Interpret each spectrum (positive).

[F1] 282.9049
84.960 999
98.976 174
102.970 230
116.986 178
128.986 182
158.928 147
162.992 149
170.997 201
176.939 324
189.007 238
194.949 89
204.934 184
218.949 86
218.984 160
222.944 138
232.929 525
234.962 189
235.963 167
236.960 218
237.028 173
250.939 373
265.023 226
Likely inorganic or metal-containing ion. Retention 0.9 min.

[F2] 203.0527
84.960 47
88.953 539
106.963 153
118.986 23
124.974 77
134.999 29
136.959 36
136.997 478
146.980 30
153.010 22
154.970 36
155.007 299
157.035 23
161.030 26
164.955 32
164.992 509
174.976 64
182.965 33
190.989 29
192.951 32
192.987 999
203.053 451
Tentative composition C6H12NaO6+. A better scan would help confirm this. Much of the strong signal is not assigned to this ion. Retention 0.9 min.

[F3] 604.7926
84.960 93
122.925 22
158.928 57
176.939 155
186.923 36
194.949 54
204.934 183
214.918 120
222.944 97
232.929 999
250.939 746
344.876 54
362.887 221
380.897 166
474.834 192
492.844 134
Likely inorganic or metal-containing ion. Retention 0.9 min.

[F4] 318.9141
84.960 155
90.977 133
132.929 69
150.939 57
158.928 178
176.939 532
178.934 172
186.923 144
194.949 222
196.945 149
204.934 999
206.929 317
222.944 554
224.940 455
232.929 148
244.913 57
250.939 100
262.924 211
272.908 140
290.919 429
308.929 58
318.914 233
Likely inorganic or metal-containing ion. Retention 0.9 min.

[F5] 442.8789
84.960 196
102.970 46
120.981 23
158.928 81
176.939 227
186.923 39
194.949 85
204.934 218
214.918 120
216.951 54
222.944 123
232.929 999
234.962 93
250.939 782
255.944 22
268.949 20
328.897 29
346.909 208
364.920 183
Likely inorganic or metal-containing ion. Retention 0.9 min.

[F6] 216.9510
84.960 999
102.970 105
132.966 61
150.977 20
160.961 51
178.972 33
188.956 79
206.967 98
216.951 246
Likely inorganic or metal-containing ion. Retention 1.0 min.

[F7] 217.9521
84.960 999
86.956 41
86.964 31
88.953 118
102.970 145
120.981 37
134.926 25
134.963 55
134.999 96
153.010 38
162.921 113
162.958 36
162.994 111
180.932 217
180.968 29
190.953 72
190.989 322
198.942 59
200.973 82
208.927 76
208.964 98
Likely inorganic or metal-containing ion. Retention 1.0 min.

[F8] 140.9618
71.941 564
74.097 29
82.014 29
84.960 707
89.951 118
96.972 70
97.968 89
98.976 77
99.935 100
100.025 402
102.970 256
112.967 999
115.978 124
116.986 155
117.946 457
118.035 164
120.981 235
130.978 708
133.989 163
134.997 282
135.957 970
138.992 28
Likely inorganic or metal-containing ion. Retention 0.9 min.

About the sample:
Species named by the depositors: Solanum lycopersicum
MS platform: Q Exactive
Run details: method: Scherzo column, positive ESI, Q Exactive; material: soil; extract: methanol-water (1:1)
Title: Tomato Endophyte Positive Mode
Repository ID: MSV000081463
